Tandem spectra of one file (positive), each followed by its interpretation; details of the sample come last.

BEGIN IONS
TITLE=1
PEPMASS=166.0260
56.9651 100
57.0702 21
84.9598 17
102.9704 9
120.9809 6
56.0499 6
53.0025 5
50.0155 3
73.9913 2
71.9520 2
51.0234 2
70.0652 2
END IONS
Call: Best ion formula, uncertain: C6H9KNO2+. This ion alone may not settle the call. Much of the strong signal is not assigned to this ion. Elutes at 1.8 min.

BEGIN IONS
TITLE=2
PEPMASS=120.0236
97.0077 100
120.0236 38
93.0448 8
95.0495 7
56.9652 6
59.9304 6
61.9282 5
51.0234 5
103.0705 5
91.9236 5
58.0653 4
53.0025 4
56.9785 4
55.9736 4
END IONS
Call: Formula: undetermined. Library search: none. Elutes at 1.8 min.

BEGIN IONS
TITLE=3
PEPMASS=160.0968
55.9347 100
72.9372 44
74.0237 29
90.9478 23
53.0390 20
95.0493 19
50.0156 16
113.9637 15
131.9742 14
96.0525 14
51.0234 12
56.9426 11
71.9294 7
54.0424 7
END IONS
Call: C7H14NO3+; most likely C7H13NO3 as [M+H]+. No structure assigned. Much of the strong signal is not assigned to this ion. Elutes at 1.8 min.

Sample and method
Sample origin: Homo sapiens
Instrument: Q Exactive
Sample: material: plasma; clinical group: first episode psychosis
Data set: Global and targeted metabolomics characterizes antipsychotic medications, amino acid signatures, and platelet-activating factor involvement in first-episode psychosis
